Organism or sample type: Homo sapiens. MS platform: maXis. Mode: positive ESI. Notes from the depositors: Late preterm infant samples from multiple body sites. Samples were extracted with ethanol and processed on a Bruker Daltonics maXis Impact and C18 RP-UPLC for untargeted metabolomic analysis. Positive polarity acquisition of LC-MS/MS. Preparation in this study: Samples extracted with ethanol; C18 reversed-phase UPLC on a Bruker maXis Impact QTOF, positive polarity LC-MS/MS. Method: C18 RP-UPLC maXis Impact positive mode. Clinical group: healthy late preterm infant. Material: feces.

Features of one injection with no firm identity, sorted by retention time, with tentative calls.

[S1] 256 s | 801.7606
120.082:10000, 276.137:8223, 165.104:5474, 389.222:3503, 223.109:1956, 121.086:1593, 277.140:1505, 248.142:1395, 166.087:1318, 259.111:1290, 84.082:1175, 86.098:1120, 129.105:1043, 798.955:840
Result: Low-mass fragments fit 120.082 C8H10N+, 86.098 C5H12N+, 84.082 C5H10N+. Commonly read as 120.082 (phenylalanine immonium), though other structures fit.

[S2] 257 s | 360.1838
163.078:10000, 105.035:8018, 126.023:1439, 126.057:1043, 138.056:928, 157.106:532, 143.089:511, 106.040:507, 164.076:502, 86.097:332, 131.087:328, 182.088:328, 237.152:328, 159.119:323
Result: Tentatively Di(propylene glycol) dibenzoate, CC(COCC(C)OC(=O)c1ccccc1)OC(=O)c1ccccc1 (C20H22O5, [M+NH4]+).
Structure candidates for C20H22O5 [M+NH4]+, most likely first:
Di(propylene glycol) dibenzoate, CC(COCC(C)OC(=O)c1ccccc1)OC(=O)c1ccccc1 (0.61)
2-(2-benzoyloxypropoxy)propyl benzoate, CC(COC(=O)c1ccccc1)OCC(C)OC(=O)c1ccccc1 (0.14)
2-(1-benzoyloxypropan-2-yloxy)propyl benzoate, CC(COC(=O)c1ccccc1)OC(C)COC(=O)c1ccccc1 (0.06)
3-(3-benzoyloxypropoxy)propyl benzoate, O=C(OCCCOCCCOC(=O)c1ccccc1)c1ccccc1 (0.04)
something else (0.15)

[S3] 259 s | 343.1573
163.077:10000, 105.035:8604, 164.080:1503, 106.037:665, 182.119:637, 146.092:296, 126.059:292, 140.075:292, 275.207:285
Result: Tentatively Di(propylene glycol) dibenzoate, CC(COCC(C)OC(=O)c1ccccc1)OC(=O)c1ccccc1 (C20H22O5, [M+H]+). Class: Benzene and substituted derivatives.
Structure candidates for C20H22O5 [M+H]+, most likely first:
Di(propylene glycol) dibenzoate, CC(COCC(C)OC(=O)c1ccccc1)OC(=O)c1ccccc1 (0.61)
2-(2-benzoyloxypropoxy)propyl benzoate, CC(COC(=O)c1ccccc1)OCC(C)OC(=O)c1ccccc1 (0.11)
3-(3-benzoyloxypropoxy)propyl benzoate, O=C(OCCCOCCCOC(=O)c1ccccc1)c1ccccc1 (0.10)
2-(1-benzoyloxypropan-2-yloxy)propyl benzoate, CC(COC(=O)c1ccccc1)OC(C)COC(=O)c1ccccc1 (0.09)
something else (0.09)

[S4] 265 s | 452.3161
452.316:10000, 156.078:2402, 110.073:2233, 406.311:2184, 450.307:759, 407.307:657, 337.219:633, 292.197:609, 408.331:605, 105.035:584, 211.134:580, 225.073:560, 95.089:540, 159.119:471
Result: Losses from the precursor: CH2O2 to 406.311. Likely formula C24H41N3O5 ([M+H]+, ion C24H42N3O5+). A better scan would help confirm this.
Structure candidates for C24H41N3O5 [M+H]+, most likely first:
O=C(O)CCCCCCCCCCCCCCCCC(=O)NC(Cc1cnc[nH]1)C(=O)O (in silico) (0.11)
O=C(CCCCCCCC1OC1CCCCCCCCO)NC(Cc1cnc[nH]1)C(=O)O (in silico) (0.04)
something else (0.85)

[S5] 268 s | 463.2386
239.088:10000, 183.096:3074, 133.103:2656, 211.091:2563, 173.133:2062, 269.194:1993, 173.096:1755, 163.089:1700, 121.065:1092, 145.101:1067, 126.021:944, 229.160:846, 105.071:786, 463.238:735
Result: Ion formula probably C25H35O8+. A better scan would help confirm this.
Structure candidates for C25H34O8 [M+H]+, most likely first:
6-dehydrotestosterone 17-glucosiduronic acid, CC12CCC(=O)C=C1C=CC1C2CCC2(C)C(OC3OC(C(=O)O)C(O)C(O)C3O)CCC12 (0.23)
CC(=O)OC1CCC2C3CCC4=CC(=O)CCC4(C)C3C(OC(=O)CCOC(=O)O)CC12C (0.05)
CC12CCC3C(CC=C4C=C(OC5OC(C(=O)O)C(O)C(O)C5O)CCC43C)C1CCC2=O (0.03)
something else (0.69)

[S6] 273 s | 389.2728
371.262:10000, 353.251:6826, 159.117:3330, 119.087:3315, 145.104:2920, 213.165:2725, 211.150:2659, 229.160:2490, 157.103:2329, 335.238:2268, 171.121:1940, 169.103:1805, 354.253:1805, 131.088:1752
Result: Losses from the precursor: H2O to 371.262, 2 H2O to 353.251. [M+H-2H2O]+ of C24H40O6; probably CC(CCC(=O)O)C1CCC2C3C(O)C(O)C4CC(O)CCC4(C)C3CC(O)C12C or a near isomer.
Structure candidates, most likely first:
3beta,7alpha,12alpha-Trihydroxychol-5-en-24-oic Acid, CC(CCC(=O)O)C1CCC2C3C(O)C=C4CC(O)CCC4(C)C3CC(O)C12C as [M+H-H2O]+ (0.11)
CC(CCC(=O)O)C1CCC2C3C(O)C(O)C4CC(O)CCC4(C)C3CC(O)C12C as [M+H-2H2O]+ (0.05)
CC(CCC(=O)O)C1CCC2C3C(=O)C(O)C4CC(O)CCC4(C)C3CCC12C as [M+H-H2O]+ (0.04)
something else (0.80)

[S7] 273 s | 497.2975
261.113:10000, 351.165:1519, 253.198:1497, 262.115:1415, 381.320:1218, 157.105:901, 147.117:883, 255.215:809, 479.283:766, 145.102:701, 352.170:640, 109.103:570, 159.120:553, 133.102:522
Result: Composition C27H45O6S+; not identified further. A better scan would help confirm this.

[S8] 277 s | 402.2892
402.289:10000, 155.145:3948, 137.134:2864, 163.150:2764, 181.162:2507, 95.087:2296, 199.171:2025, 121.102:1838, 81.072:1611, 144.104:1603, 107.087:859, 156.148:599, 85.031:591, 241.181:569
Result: Likely formula C21H39NO6 ([M+H]+, ion C21H40NO6+).
